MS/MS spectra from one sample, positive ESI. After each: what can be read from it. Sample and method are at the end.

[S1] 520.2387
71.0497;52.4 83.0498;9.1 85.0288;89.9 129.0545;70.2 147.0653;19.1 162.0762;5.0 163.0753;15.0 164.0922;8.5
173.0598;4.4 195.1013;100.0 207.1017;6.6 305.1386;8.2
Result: [M+NH4]+ of C23H34O12; a weak lead is C=CCc1cc(OC)c(OC2OC(COC3OC(C)C(O)C(O)C3O)C(O)C(O)C2O)c(OC)c1 or something close to it. (p = 0.52). Retention time: 4.8 min.
Structure candidates for C23H34O12 [M+NH4]+, most likely first: C=CCc1cc(OC)c(OC2OC(COC3OC(C)C(O)C(O)C3O)C(O)C(O)C2O)c(OC)c1: 38% | something else: 62%
Assigned peaks: m/z 207.1017 C12H15O3+ | m/z 195.1013 C11H15O3+ | m/z 173.0598 C11H9O2+ | m/z 164.0922 C6H14NO4+ | m/z 163.0753 C10H11O2+ | m/z 162.0762 C6H12NO4+ | m/z 147.0653 C6H11O4+ | m/z 129.0545 C6H9O3+ | m/z 85.0288 C4H5O2+ | m/z 83.0498 C5H7O+ | m/z 71.0497 C4H7O+

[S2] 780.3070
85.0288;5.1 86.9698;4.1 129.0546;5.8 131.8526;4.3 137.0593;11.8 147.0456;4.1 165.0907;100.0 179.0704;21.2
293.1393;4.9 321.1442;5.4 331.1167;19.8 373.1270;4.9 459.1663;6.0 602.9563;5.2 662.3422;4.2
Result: Likely formula C37H46O17 ([M+NH4]+, ion C37H50NO17+). Likely class: Lignan glycosides. A better scan would help confirm this. (p = 0.88). Retention time: 4.8 min.
Assigned peaks: m/z 373.1270 C20H21O7+ | m/z 331.1167 C18H19O6+ | m/z 179.0704 C10H11O3+ | m/z 165.0907 C10H13O2+ | m/z 137.0593 C8H9O2+ | m/z 129.0546 C6H9O3+ | m/z 85.0288 C4H5O2+

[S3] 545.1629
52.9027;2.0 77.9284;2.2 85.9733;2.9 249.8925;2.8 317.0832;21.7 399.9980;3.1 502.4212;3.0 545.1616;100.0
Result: Likely formula C25H30O12 ([M+Na]+, ion C25H30NaO12+). A better scan would help confirm this. (p = 0.91). Retention time: 5.4 min.
Assigned peaks: m/z 545.1616 precursor | m/z 317.0832 C11H18NaO9+

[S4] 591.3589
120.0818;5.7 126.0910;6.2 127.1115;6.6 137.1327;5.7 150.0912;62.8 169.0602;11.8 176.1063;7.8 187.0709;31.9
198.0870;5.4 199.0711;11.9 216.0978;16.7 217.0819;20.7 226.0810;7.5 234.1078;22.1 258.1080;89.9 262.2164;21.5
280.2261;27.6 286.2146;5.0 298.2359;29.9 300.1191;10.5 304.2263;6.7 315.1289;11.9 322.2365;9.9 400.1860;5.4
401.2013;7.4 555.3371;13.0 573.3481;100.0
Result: Precursor loses H2O to 573.3481, 2 H2O to 555.3371. Small ions: 169.0602 C7H9N2O3+, 150.0912 C9H12NO+, 137.1327 C10H17+, 127.1115 C8H15O+, 126.0910 C7H12NO+. Formula candidates: C27H51N4O10+ 0.33. Retention time: 5.1 min.

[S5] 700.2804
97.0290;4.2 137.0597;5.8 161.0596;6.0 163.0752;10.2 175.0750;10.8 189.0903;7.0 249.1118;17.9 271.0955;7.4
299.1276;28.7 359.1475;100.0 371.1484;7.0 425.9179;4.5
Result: Likely formula C32H42O16 ([M+NH4]+, ion C32H46NO16+). Retention time: 4.9 min.

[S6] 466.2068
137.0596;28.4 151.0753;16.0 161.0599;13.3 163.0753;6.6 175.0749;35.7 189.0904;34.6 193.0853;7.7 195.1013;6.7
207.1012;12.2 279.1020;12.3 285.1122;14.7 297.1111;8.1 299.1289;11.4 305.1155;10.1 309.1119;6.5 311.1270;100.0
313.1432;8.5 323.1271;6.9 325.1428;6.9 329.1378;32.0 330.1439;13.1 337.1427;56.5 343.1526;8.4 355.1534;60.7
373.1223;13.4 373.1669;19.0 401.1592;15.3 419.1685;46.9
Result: Tentative composition C23H32NO9+. (p = 0.59). Retention time: 4.9 min.
Assigned peaks: m/z 419.1685 C22H27O8+ (loss of CH5NO) | m/z 401.1592 C22H25O7+ (loss of CH7NO2) | m/z 355.1534 C21H23O5+ (loss of C2H9NO4) | m/z 337.1427 C21H21O4+ (loss of C2H11NO5) | m/z 329.1378 C19H21O5+ (loss of C4H11NO4) | m/z 325.1428 C20H21O4+ (loss of C3H11NO5) | m/z 323.1271 C20H19O4+ (loss of C3H13NO5) | m/z 313.1432 C19H21O4+ (loss of C4H11NO5) | m/z 285.1122 C17H17O4+ (loss of C6H15NO5) | m/z 207.1012 C12H15O3+ | m/z 195.1013 C11H15O3+ | m/z 193.0853 C11H13O3+ | m/z 189.0904 C12H13O2+ | m/z 175.0749 C11H11O2+ | m/z 163.0753 C10H11O2+ | m/z 161.0599 C10H9O2+ | m/z 151.0753 C9H11O2+ | m/z 137.0596 C8H9O2+

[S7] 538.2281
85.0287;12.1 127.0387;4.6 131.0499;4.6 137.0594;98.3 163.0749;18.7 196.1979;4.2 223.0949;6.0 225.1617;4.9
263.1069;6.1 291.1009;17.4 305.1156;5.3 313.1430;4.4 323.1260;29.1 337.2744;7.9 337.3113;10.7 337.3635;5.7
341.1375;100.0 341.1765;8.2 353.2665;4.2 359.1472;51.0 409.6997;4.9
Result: [M+NH4]+ of C26H32O11; a weak lead is Matairesinoside, COc1cc(CC2COC(=O)C2Cc2ccc(OC3OC(CO)C(O)C(O)C3O)c(OC)c2)ccc1O or something close to it. Likely class: Lignan glycosides. (p = 0.52). Retention time: 5.0 min.
Structure candidates for C26H32O11 [M+NH4]+, most likely first: Matairesinoside, COc1cc(CC2COC(=O)C2Cc2ccc(OC3OC(CO)C(O)C(O)C3O)c(OC)c2)ccc1O: 52% | Styraxlignolide d, COc1cc(CC2C(=O)OCC2Cc2ccc(OC3OC(CO)C(O)C(O)C3O)c(OC)c2)ccc1O: 8% | something else: 40%
Assigned peaks: m/z 341.1375 C20H21O5+ (loss of C6H15NO6) | m/z 313.1430 C19H21O4+ | m/z 291.1009 C19H15O3+ | m/z 263.1069 C18H15O2+ | m/z 163.0749 C10H11O2+ | m/z 137.0594 C8H9O2+ | m/z 131.0499 C9H7O+ | m/z 127.0387 C6H7O3+ | m/z 85.0287 C4H5O2+

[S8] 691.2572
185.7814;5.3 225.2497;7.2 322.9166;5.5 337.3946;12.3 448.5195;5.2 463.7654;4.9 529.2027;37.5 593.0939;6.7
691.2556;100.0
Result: Tentative composition C34H43O15+. A better scan would help confirm this. Retention time: 5.4 min.

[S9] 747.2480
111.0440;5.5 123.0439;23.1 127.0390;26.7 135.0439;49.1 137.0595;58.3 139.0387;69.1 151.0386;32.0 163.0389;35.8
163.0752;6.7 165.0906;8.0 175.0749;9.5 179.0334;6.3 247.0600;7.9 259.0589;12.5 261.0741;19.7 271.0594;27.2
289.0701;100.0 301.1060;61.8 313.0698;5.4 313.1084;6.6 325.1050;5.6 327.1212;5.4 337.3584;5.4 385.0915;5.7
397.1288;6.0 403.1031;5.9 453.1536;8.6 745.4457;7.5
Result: Likely formula C36H42O17 ([M+H]+, ion C36H43O17+). (p = 0.78). Retention time: 4.9 min.
Assigned peaks: m/z 453.1536 C25H25O8+ | m/z 403.1031 C20H19O9+ | m/z 397.1288 C22H21O7+ | m/z 385.0915 C20H17O8+ | m/z 313.0698 C17H13O6+ | m/z 301.1060 C17H17O5+ | m/z 289.0701 C15H13O6+ | m/z 271.0594 C15H11O5+ | m/z 247.0600 C13H11O5+ | m/z 179.0334 C9H7O4+ | m/z 175.0749 C11H11O2+ | m/z 165.0906 C10H13O2+ | m/z 163.0752 C10H11O2+ | m/z 163.0389 C9H7O3+ | m/z 151.0386 C8H7O3+ | m/z 139.0387 C7H7O3+ | m/z 137.0595 C8H9O2+ | m/z 135.0439 C8H7O2+ | m/z 127.0390 C6H7O3+ | m/z 123.0439 C7H7O2+ | m/z 111.0440 C6H7O2+

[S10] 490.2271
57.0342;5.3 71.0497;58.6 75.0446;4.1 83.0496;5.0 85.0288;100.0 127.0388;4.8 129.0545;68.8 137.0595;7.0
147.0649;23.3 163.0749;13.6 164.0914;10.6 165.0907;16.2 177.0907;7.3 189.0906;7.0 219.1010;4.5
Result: [M+NH4]+ of C22H32O11; a weak lead is Eugenol rutinoside, C=CCc1ccc(OC2OC(COC3OC(C)C(O)C(O)C3O)C(O)C(O)C2O)c(OC)c1 or something close to it. (p = 0.52). Retention time: 4.7 min.
Structure candidates for C22H32O11 [M+NH4]+, most likely first: Eugenol rutinoside, C=CCc1ccc(OC2OC(COC3OC(C)C(O)C(O)C3O)C(O)C(O)C2O)c(OC)c1: 35% | something else: 65%
Assigned peaks: m/z 219.1010 C13H15O3+ | m/z 189.0906 C12H13O2+ | m/z 177.0907 C11H13O2+ | m/z 165.0907 C10H13O2+ | m/z 164.0914 C6H14NO4+ | m/z 163.0749 C10H11O2+ | m/z 147.0649 C6H11O4+ | m/z 137.0595 C8H9O2+ | m/z 129.0545 C6H9O3+ | m/z 127.0388 C6H7O3+ | m/z 85.0288 C4H5O2+ | m/z 83.0496 C5H7O+ | m/z 75.0446 C3H7O2+ | m/z 71.0497 C4H7O+ | m/z 57.0342 C3H5O+

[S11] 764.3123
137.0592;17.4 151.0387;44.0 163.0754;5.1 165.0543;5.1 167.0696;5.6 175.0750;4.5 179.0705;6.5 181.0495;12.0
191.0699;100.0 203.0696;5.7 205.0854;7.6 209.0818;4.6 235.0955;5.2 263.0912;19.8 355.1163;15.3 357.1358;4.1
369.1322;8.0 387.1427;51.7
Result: [M+NH4]+ of C37H46O16; a weak lead is COc1cc(C2OC(c3cc(OC)c(OC(CO)C(O)c4ccc(OC5OC(CO)C(O)C(O)C5O)c(OC)c4)c(OC)c3)C3COCC23)ccc1O or something close to it. Likely class: Lignan glycosides. (p = 0.52). Retention time: 5.0 min.
Assigned peaks: m/z 387.1427 C21H23O7+ | m/z 369.1322 C21H21O6+ | m/z 355.1163 C20H19O6+ | m/z 263.0912 C14H15O5+ | m/z 235.0955 C13H15O4+ | m/z 205.0854 C12H13O3+ | m/z 203.0696 C12H11O3+ | m/z 191.0699 C11H11O3+ | m/z 181.0495 C9H9O4+ | m/z 179.0705 C10H11O3+ | m/z 175.0750 C11H11O2+ | m/z 167.0696 C9H11O3+ | m/z 165.0543 C9H9O3+ | m/z 163.0754 C10H11O2+ | m/z 151.0387 C8H7O3+ | m/z 137.0592 C8H9O2+

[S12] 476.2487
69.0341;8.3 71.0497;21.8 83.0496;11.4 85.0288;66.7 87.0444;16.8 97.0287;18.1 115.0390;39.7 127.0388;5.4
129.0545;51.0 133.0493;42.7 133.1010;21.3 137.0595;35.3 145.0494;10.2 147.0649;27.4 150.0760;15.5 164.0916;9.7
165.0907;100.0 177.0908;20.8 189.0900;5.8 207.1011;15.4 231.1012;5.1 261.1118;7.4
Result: Likely formula C22H34O10 ([M+NH4]+, ion C22H38NO10+). (p = 0.82). Retention time: 5.0 min.
Assigned peaks: m/z 261.1118 C15H17O4+ | m/z 231.1012 C14H15O3+ | m/z 207.1011 C12H15O3+ | m/z 189.0900 C12H13O2+ | m/z 177.0908 C11H13O2+ | m/z 165.0907 C10H13O2+ | m/z 164.0916 C6H14NO4+ | m/z 150.0760 C5H12NO4+ | m/z 147.0649 C6H11O4+ | m/z 145.0494 C6H9O4+ | m/z 137.0595 C8H9O2+ | m/z 133.1010 C10H13+ | m/z 133.0493 C5H9O4+ | m/z 129.0545 C6H9O3+ | m/z 127.0388 C6H7O3+ | m/z 115.0390 C5H7O3+ | m/z 97.0287 C5H5O2+ | m/z 87.0444 C4H7O2+ | m/z 85.0288 C4H5O2+ | m/z 83.0496 C5H7O+ | m/z 71.0497 C4H7O+ | m/z 69.0341 C4H5O+

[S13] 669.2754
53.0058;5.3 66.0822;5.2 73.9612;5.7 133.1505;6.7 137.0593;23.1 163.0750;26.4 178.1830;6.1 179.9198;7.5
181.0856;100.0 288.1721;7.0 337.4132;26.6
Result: Formula candidates: C32H45O15+ 0.22. Retention time: 5.4 min.

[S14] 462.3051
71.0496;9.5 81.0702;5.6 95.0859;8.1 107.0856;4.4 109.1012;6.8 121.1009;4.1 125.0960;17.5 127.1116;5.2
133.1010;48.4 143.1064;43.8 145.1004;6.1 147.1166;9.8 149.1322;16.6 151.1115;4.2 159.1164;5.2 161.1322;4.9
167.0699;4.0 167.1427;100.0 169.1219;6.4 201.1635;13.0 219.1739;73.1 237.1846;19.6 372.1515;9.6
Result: Likely formula C23H40O8 ([M+NH4]+, ion C23H44NO8+). (p = 0.81). Retention time: 5.1 min.
Assigned peaks: m/z 237.1846 C15H25O2+ | m/z 219.1739 C15H23O+ | m/z 201.1635 C15H21+ | m/z 169.1219 C10H17O2+ | m/z 167.1427 C11H19O+ | m/z 167.0699 C9H11O3+ | m/z 161.1322 C12H17+ | m/z 159.1164 C12H15+ | m/z 151.1115 C10H15O+ | m/z 149.1322 C11H17+ | m/z 147.1166 C11H15+ | m/z 145.1004 C11H13+ | m/z 143.1064 C8H15O2+ | m/z 133.1010 C10H13+ | m/z 127.1116 C8H15O+ | m/z 125.0960 C8H13O+ | m/z 121.1009 C9H13+ | m/z 109.1012 C8H13+ | m/z 107.0856 C8H11+ | m/z 95.0859 C7H11+ | m/z 81.0702 C6H9+ | m/z 71.0496 C4H7O+

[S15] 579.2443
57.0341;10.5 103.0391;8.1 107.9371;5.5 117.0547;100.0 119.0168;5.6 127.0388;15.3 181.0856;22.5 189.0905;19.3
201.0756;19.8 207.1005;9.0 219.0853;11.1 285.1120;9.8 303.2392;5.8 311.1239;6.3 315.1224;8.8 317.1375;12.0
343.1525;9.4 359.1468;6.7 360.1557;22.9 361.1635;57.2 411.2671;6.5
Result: Tentative composition C29H39O12+. (p = 0.63). Retention time: 5.2 min.
Assigned peaks: m/z 361.1635 C20H25O6+ | m/z 360.1557 C20H24O6+• | m/z 317.1375 C18H21O5+ | m/z 315.1224 C18H19O5+ | m/z 285.1120 C17H17O4+ | m/z 219.0853 C9H15O6+ | m/z 207.1005 C12H15O3+ | m/z 201.0756 C9H13O5+ | m/z 189.0905 C12H13O2+ | m/z 181.0856 C10H13O3+ | m/z 127.0388 C6H7O3+ | m/z 117.0547 C5H9O3+ | m/z 103.0391 C4H7O3+ | m/z 57.0341 C3H5O+

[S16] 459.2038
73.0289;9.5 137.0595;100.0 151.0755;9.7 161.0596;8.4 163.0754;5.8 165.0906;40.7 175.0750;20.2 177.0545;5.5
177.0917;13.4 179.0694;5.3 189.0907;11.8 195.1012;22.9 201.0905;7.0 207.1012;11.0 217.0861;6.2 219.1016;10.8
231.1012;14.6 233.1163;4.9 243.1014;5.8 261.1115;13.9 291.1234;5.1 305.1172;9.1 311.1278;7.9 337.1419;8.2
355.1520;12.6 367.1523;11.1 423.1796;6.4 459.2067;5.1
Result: Small ions: 151.0755 C9H11O2+, 137.0595 C8H9O2+. Retention time: 4.8 min.

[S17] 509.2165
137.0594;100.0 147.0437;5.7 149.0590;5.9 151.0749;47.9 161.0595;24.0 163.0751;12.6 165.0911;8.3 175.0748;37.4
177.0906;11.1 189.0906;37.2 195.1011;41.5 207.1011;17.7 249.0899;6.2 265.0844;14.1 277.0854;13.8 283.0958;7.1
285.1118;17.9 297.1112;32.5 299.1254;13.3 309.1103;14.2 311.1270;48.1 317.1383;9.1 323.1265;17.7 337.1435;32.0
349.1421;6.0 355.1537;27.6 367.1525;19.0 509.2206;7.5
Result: Likely formula C29H32O8 ([M+H]+, ion C29H33O8+). (p = 0.85). Retention time: 5.2 min.
Assigned peaks: m/z 509.2206 precursor | m/z 355.1537 C21H23O5+ (loss of C8H10O3) | m/z 337.1435 C21H21O4+ (loss of C8H12O4) | m/z 317.1383 C18H21O5+ (loss of C11H12O3) | m/z 311.1270 C19H19O4+ (loss of C10H14O4) | m/z 297.1112 C18H17O4+ | m/z 285.1118 C17H17O4+ | m/z 283.0958 C17H15O4+ | m/z 277.0854 C18H13O3+ | m/z 249.0899 C17H13O2+ | m/z 207.1011 C12H15O3+ | m/z 195.1011 C11H15O3+ | m/z 189.0906 C12H13O2+ | m/z 177.0906 C11H13O2+ | m/z 175.0748 C11H11O2+ | m/z 165.0911 C10H13O2+ | m/z 163.0751 C10H11O2+ | m/z 161.0595 C10H9O2+ | m/z 151.0749 C9H11O2+ | m/z 149.0590 C9H9O2+ | m/z 147.0437 C9H7O2+ | m/z 137.0594 C8H9O2+

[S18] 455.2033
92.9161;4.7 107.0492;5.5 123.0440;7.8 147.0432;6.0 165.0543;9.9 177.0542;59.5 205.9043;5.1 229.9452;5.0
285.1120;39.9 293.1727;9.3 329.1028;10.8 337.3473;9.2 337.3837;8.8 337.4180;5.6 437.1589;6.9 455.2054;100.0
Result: Tentative composition C24H32NaO7+. (p = 0.74). Retention time: 5.2 min.
Assigned peaks: m/z 455.2054 precursor | m/z 293.1727 C15H26NaO4+ (loss of C9H6O3) | m/z 285.1120 C17H17O4+ (loss of C7H15NaO3) | m/z 177.0542 C10H9O3+ | m/z 165.0543 C9H9O3+ | m/z 147.0432 C9H7O2+ | m/z 123.0440 C7H7O2+ | m/z 107.0492 C7H7O+

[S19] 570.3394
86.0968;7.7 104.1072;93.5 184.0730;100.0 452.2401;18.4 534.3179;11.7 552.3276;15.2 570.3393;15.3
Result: A weak lead: LPC 18:1;O3, C26H52NO10P, [M+H]+. (p = 0.95). Retention time: 5.2 min.
Assigned peaks: m/z 570.3393 precursor | m/z 552.3276 C26H51NO9P+ (loss of H2O) | m/z 534.3179 C26H49NO8P+ (loss of 2 H2O) | m/z 452.2401 C20H39NO8P+ (loss of C6H14O2) | m/z 184.0730 C5H15NO4P+ | m/z 104.1072 C5H14NO+ | m/z 86.0968 C5H12N+

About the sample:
Organism: Illicium verum
Instrument: Orbitrap Fusion
Study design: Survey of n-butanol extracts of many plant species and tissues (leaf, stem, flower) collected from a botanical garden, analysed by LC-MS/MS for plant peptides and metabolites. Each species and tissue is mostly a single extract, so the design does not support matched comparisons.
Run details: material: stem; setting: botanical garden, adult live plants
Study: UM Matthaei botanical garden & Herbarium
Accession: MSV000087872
